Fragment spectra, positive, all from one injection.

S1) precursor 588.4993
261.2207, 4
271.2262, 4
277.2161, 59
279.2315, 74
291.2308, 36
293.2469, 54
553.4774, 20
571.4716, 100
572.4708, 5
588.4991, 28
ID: [M+NH4]+ of C37H62O4; a weak lead is CCC=CCC=CCC=CCCCCCCCC(=O)OC(C=CCC=CCCCCCC)CCCCCCC(=O)O or something close to it. (p = 0.51). Retention time: 3.3 min.
Candidates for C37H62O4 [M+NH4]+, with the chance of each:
26% CCC=CCC=CCC=CCCCCCCCC(=O)OC(C=CCC=CCCCCCC)CCCCCCC(=O)O
4% CCC=CCC=CCC=CCCCCCCCC(=O)OCCCCCC=CCC=CCCCCCCCC(=O)OC (in silico)
70% not listed
Assigned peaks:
588.4991 = precursor
571.4716 = C37H63O4+ (NH3 lost)
293.2469 = C19H33O2+
291.2308 = C19H31O2+
279.2315 = C18H31O2+
277.2161 = C18H29O2+
271.2262 = C16H31O3+
261.2207 = C18H29O+

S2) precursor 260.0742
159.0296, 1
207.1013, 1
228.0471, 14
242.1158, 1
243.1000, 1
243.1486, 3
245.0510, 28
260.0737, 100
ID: Tentative composition C14H14NO2S+. (p = 0.63). Retention time: 5.2 min.
Candidates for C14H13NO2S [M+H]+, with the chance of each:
16% 3,7-dimethoxy-10H-phenothiazine, COc1ccc2c(c1)Sc1cc(OC)ccc1N2
84% not listed
Assigned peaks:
260.0737 = precursor
245.0510 = C13H11NO2S+•
228.0471 = C13H10NOS+ (CH4O lost)

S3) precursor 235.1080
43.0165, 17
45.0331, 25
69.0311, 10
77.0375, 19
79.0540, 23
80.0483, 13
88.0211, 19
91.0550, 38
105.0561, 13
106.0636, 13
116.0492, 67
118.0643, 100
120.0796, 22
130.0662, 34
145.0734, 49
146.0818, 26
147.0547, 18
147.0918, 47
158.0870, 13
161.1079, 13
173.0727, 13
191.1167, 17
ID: Tentatively 4-(2-hydroxyethyl)-6,7-dimethyl-1H-quinoxaline-2,3-dione, Cc1cc2[nH]c(=O)c(=O)n(CCO)c2cc1C (C12H14N2O3, [M+H]+). A better scan would help confirm this. (p = 0.54). Retention time: 5.7 min.
Candidates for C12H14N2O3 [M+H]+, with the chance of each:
54% 4-(2-hydroxyethyl)-6,7-dimethyl-1H-quinoxaline-2,3-dione, Cc1cc2[nH]c(=O)c(=O)n(CCO)c2cc1C
46% not listed
Assigned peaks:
191.1167 = C11H15N2O+ (CO2 lost)
161.1079 = C10H13N2+ (C2H2O3 lost)
147.0918 = C9H11N2+ (C3H4O3 lost)
147.0547 = C8H7N2O+ (C4H8O2 lost)
146.0818 = C6H12NO3+ (C6H3N lost)
120.0796 = C8H10N+
118.0643 = C8H8N+
116.0492 = C8H6N+
105.0561 = C7H7N+•
91.0550 = C7H7+
79.0540 = C6H7+
77.0375 = C6H5+
45.0331 = C2H5O+

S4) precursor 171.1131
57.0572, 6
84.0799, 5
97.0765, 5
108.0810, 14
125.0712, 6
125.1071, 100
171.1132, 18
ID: Likely formula C8H14N2O2 ([M+H]+, ion C8H15N2O2+). Likely class: Carboxylic acids and derivatives. (p = 0.88). Retention time: 9.2 min.
Assigned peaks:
171.1132 = precursor
125.1071 = C7H13N2+ (CH2O2 lost)
125.0712 = C6H9N2O+ (C2H6O lost)
108.0810 = C7H10N+ (CH5NO2 lost)
97.0765 = C5H9N2+ (C3H6O2 lost)
84.0799 = C5H10N+ (C3H5NO2 lost)

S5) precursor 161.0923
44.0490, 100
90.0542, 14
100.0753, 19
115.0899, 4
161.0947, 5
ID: [M+H]+ of C6H12N2O3; a weak lead is alanyl-L-alanine, CC(N)C(=O)NC(C)C(=O)O or something close to it. (p = 0.58). Retention time: 12.9 min.
Candidates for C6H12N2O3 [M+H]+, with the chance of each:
58% alanyl-L-alanine, CC(N)C(=O)NC(C)C(=O)O
3% beta-Ala-Ala, CC(NC(=O)CCN)C(=O)O
39% not listed
Assigned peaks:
100.0753 = C5H10NO+ (CH3NO2 lost)
90.0542 = C3H8NO2+ (C3H5NO lost)
44.0490 = C2H6N+

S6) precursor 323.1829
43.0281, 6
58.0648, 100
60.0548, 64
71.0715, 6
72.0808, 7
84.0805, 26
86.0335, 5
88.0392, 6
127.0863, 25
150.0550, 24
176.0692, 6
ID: Low-mass fragments fit 127.0863 C6H11N2O+, 88.0392 C3H6NO2+, 84.0805 C5H10N+, 72.0808 C4H10N+, 58.0648 C3H8N+. Retention time: 15.4 min.

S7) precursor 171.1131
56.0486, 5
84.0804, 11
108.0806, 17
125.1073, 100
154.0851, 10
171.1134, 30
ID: Likely formula C8H14N2O2 ([M+H]+, ion C8H15N2O2+). (p = 0.90). Retention time: 17.0 min.
Assigned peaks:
171.1134 = precursor
154.0851 = C8H12NO2+ (NH3 lost)
125.1073 = C7H13N2+ (CH2O2 lost)
108.0806 = C7H10N+ (CH5NO2 lost)
84.0804 = C5H10N+ (C3H5NO2 lost)
56.0486 = C3H6N+

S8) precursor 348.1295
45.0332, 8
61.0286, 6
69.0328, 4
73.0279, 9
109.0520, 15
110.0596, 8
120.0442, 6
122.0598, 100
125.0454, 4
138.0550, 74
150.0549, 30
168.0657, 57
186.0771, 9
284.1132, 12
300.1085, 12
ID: Tentative composition C14H22NO9+. (p = 0.62). Retention time: 17.0 min.
Candidates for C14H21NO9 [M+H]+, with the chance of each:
10% OCC(O)C(O)c1ccc(OC2OC(CO)C(O)C(O)C2O)cn1 (in silico)
90% not listed
Assigned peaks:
284.1132 = C13H18NO6+ (CH2O2 + H2O lost)
168.0657 = C8H10NO3+
150.0549 = C8H8NO2+
138.0550 = C7H8NO2+
122.0598 = C7H8NO+
120.0442 = C7H6NO+
110.0596 = C6H8NO+
109.0520 = C6H7NO+•
73.0279 = C3H5O2+
69.0328 = C4H5O+
61.0286 = C2H5O2+
45.0332 = C2H5O+

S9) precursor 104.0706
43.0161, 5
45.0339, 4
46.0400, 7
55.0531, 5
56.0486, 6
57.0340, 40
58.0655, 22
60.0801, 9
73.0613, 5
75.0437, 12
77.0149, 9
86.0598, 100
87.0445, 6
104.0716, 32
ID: [M+H]+ of C4H9NO2; a weak lead is 3-aminoisobutanoic acid, CC(CN)C(=O)O or something close to it. (p = 0.67). Retention time: 17.0 min.
Candidates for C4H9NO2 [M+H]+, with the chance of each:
38% 3-aminoisobutanoic acid, CC(CN)C(=O)O
62% not listed
Assigned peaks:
104.0716 = precursor
87.0445 = C4H7O2+ (NH3 lost)
86.0598 = C4H8NO+ (H2O lost)
75.0437 = C3H7O2+ (CH3N lost)
60.0801 = C3H10N+ (CO2 lost)
58.0655 = C3H8N+ (CH2O2 lost)
57.0340 = C3H5O+ (CH5NO lost)
56.0486 = C3H6N+ (CH4O2 lost)
45.0339 = C2H5O+ (C2H5NO lost)

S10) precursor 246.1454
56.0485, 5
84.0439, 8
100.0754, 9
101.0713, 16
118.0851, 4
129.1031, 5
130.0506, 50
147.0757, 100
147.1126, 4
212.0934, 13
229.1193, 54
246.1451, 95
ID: Likely formula C10H19N3O4 ([M+H]+, ion C10H20N3O4+). A better scan would help confirm this. (p = 0.93). Retention time: 18.0 min.
Candidates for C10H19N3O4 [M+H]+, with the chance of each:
18% 5-amino-2-(5-aminopentanoylamino)-5-oxopentanoic acid, NCCCCC(=O)NC(CCC(N)=O)C(=O)O (in silico)
82% not listed
Assigned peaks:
246.1451 = precursor
147.1126 = C6H15N2O2+ (C4H5NO2 lost)
147.0757 = C5H11N2O3+ (C5H9NO lost)
130.0506 = C5H8NO3+
118.0851 = C5H12NO2+
101.0713 = C4H9N2O+
100.0754 = C5H10NO+
84.0439 = C4H6NO+
56.0485 = C3H6N+

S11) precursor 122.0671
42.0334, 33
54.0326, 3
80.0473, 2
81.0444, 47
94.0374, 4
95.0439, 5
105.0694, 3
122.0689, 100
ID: Low-mass fragments fit 42.0334 C2H4N+. Retention time: 22.8 min.

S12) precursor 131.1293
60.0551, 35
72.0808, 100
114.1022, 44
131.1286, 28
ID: Likely Agmatine, N=C(N)NCCCCN or a close isomer (C5H14N4, [M+H]+). (p = 0.87). Retention time: 28.6 min.
Candidates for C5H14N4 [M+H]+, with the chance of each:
47% Agmatine, N=C(N)NCCCCN
53% not listed
Assigned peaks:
131.1286 = precursor
114.1022 = C5H12N3+ (NH3 lost)
72.0808 = C4H10N+ (CH5N3 lost)

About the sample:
Source: Mus musculus
Instrument: Agilent 6545 series quadrupole
Material: feces
Mouse group: A
Strain: C57BL/6
Time: day 5
Dataset: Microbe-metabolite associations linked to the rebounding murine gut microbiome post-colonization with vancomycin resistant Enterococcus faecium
